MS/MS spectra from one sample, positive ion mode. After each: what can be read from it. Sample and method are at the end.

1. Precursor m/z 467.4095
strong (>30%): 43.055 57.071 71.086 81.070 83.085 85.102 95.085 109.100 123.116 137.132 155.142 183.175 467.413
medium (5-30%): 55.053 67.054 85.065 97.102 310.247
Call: Ranked ion formulas (unconfirmed): C29H55O4+ (89% of fragment height). The first would be C29H54O4 as [M+H]+. If C29H55O4+: peaks explained: 183.175 C12H23O+, 155.142 C10H19O+, 137.132 C10H17+, 123.116 C9H15+, 109.100 C8H13+, 95.085 C7H11+, 85.102 C6H13+, 85.065 C5H9O+, 83.085 C6H11+, 81.070 C6H9+, 71.086 C5H11+, 67.054 C5H7+, 57.071 C4H9+, 55.053 C4H7+, 43.055 C3H7+. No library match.

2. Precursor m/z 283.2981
strong (>30%): 43.054 [C3H7+] 55.055 [C4H7+] 57.070 [C4H9+] 69.072 71.085 [C5H11+] 83.085 [C6H11+]
medium (5-30%): 44.050 97.102 [C7H13+] 107.085 109.099 111.118 121.066 182.931 183.115
Call: Likely formula C19H38O ([M+H]+, ion C19H39O+). Estimated probability 0.88.

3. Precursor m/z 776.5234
strong (>30%): 184.073 776.518 [precursor]
medium (5-30%): 146.983 593.448 717.447 [C39H67NaO8P+]
weak (<5%): 62.060 [C2H8NO+] 118.073 165.164 [C12H21+] 185.075 241.155 243.207 360.257 562.291 [C28H46NNaO7P+] 571.469 594.455 635.557 711.536 [C41H76O7P+] 718.441 [C38H66NNaO8P+]
Call: Ion formula probably C42H76NNaO8P+. Estimated probability 0.75.

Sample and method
Sample origin: Homo sapiens
Acquired on: 6545 Q-TOF LC/MS
Project: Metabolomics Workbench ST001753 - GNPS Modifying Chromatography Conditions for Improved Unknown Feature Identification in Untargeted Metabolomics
Tags: GNPS
Repository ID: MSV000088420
